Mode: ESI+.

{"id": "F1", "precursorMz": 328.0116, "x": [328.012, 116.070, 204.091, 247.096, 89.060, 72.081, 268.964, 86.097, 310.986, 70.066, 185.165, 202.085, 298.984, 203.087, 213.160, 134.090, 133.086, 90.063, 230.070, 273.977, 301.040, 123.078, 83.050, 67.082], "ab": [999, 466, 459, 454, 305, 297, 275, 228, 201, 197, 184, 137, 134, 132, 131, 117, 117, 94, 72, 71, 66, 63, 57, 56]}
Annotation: Mass differences fit NH3 to 310.986. Fragments with one fitting formula: 116.070 C5H10NO2+, 89.060 C4H9O2+, 86.097 C5H12N+, 83.050 C5H7O+, 72.081 C4H10N+, 70.066 C4H8N+. Commonly read as 89.060 (polyethylene glycol unit), 86.097 (leucine or isoleucine immonium), 70.066 (proline immonium), though other structures fit. tR 135 s.

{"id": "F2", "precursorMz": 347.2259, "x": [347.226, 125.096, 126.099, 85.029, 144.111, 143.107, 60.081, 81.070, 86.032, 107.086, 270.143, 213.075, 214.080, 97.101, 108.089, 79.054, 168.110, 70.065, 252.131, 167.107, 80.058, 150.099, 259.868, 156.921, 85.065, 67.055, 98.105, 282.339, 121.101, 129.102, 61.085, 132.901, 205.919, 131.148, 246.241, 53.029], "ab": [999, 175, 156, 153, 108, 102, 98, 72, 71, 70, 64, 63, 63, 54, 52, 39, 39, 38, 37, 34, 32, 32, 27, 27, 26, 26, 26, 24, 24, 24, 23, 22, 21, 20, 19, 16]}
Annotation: Best ion formula, uncertain: C17H32NO6+. What was isolated is the M+1 isotope of that ion. tR 135 s.

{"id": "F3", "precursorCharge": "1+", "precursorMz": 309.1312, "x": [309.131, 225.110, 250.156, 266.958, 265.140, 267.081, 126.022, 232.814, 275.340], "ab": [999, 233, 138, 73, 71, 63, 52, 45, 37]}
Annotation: Best ion formula, uncertain: C14H22NaO6+. This scan alone may not settle the call. tR 138 s.

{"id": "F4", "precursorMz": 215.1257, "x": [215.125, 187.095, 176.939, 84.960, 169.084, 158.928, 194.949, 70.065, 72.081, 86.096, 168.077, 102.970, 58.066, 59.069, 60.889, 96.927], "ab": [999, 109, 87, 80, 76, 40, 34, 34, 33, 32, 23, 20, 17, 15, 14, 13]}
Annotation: Best ion formula, uncertain: C14H16NO+. What was isolated is the M+1 isotope of that ion. tR 127 s.

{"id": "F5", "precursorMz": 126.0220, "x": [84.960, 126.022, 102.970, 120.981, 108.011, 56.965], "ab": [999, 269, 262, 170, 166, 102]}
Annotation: Ion formula C2H8NO3S+; adduct and structure open. Much of the strong signal is not assigned to this ion. tR 130 s.

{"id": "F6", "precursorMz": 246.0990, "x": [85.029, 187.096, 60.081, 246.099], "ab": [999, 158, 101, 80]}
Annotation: Ion C11H12N5O2+, likely [M+H]+ of C11H11N5O2; structure open. This scan alone may not settle the call. (p = 0.70). tR 121 s.
Structure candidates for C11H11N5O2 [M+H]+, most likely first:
- 36% N=C1NC(=O)C(=C2CCNC(=O)c3[nH]ccc32)N1
- 3% NC1=NC(=C2CNC(=O)c3[nH]ccc3C2)C(=O)N1
- 61% none of these
Fragment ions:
- 246.099 C11H12N5O2+ precursor
- 85.029 C4H5O2+

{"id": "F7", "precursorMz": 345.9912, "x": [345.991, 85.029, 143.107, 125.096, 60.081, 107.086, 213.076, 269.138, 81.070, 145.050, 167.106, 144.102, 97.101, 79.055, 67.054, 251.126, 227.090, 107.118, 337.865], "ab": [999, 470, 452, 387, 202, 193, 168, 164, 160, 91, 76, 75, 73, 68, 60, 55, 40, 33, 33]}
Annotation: Ion formula C11H10BrN5NaO2+; adduct and structure open. Another ion of the same compound would help confirm this. tR 131 s.

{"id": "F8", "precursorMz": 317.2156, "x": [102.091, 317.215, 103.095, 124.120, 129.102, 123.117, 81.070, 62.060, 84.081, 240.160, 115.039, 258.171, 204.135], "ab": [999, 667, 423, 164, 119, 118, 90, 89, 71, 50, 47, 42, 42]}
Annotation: Fragments with one fitting formula: 102.091 C5H12NO+, 84.081 C5H10N+, 81.070 C6H9+, 62.060 C2H8NO+. tR 129 s.

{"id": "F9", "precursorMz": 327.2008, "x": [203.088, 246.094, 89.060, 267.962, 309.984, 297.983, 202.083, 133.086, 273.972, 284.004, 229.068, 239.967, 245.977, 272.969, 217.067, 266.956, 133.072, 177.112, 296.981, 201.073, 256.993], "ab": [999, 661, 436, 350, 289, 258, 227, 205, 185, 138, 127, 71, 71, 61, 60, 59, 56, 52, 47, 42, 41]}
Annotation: Ion formula C14H31O8+; adduct and structure open. Much of the strong signal is not assigned to this ion. tR 135 s.

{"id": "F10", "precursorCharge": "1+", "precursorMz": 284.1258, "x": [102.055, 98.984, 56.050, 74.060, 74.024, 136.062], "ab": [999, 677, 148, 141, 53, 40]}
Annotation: Ion C10H23NO6P+, likely [M+H]+ of C10H22NO6P; structure open. (p = 0.76). tR 136 s.
Structure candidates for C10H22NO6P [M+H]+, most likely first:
- 15% CCCCCCOP(=O)(O)OCCC(N)C(=O)O (in silico)
- 85% none of these
Fragment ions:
- 102.055 C4H8NO2+
- 98.984 H4O4P+
- 74.060 C3H8NO+
- 74.024 C2H4NO2+
- 56.050 C3H6N+

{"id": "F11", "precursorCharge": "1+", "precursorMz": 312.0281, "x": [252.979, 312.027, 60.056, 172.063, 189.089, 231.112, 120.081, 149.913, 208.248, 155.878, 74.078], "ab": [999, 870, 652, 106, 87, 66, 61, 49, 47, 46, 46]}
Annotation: Best ion formula, uncertain: C11H13BrN5O+. What was isolated is the M+2 isotope of that ion. tR 130 s.

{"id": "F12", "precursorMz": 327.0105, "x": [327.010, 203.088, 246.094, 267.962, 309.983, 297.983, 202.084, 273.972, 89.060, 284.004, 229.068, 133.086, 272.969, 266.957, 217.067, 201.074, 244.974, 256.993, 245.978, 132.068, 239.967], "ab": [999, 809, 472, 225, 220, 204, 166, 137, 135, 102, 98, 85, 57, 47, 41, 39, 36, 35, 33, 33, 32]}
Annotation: Mass differences fit NH3 to 309.983, HNCO to 284.004. Fragments with one fitting formula: 89.060 C4H9O2+. Commonly read as 89.060 (polyethylene glycol unit), though other structures fit. tR 137 s.

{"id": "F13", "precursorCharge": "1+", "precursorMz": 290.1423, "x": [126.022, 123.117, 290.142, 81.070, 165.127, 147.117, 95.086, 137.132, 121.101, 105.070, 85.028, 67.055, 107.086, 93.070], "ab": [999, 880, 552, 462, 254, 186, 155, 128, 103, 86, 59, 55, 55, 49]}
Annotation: Ion C13H24NO4S+, likely [M+H]+ of C13H23NO4S; structure open. (p = 0.86). tR 137 s.
Structure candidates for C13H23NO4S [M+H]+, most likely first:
- 17% CC(C)=CCCC(C)=CCC(=O)NCCS(=O)(=O)O (in silico)
- 83% none of these
Fragment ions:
- 290.142 C13H24NO4S+ precursor
- 165.127 C11H17O+
- 147.117 C11H15+
- 137.132 C10H17+
- 126.022 C2H8NO3S+
- 107.086 C8H11+
- 105.070 C8H9+
- 95.086 C7H11+
- 93.070 C7H9+
- 85.028 C4H5O2+
- 81.070 C6H9+
- 67.055 C5H7+

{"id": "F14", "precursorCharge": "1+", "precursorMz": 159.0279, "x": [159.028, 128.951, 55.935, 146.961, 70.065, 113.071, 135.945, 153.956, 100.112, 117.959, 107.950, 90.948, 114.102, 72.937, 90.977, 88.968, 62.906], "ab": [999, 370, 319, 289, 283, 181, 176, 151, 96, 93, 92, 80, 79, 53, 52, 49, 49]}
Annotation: Best ion formula, uncertain: C5H4N4NaO+. Another ion of the same compound would help confirm this. Much of the strong signal is not assigned to this ion. tR 127 s.

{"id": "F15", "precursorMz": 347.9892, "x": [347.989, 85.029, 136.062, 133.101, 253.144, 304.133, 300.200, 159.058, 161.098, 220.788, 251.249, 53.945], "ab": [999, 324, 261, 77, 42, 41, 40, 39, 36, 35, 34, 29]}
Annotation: Fragments with one fitting formula: 136.062 C5H6N5+, 85.029 C4H5O2+. Commonly read as 136.062 (protonated adenine), though other structures fit. tR 131 s.

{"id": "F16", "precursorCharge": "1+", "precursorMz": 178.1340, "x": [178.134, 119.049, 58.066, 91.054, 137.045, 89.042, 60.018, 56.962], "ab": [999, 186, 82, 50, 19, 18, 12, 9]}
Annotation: Best ion formula, uncertain: C10H16N3+. This scan alone may not settle the call. tR 141 s.

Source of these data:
Source given for the study: environmental samples
Acquired on: Q Exactive
Method: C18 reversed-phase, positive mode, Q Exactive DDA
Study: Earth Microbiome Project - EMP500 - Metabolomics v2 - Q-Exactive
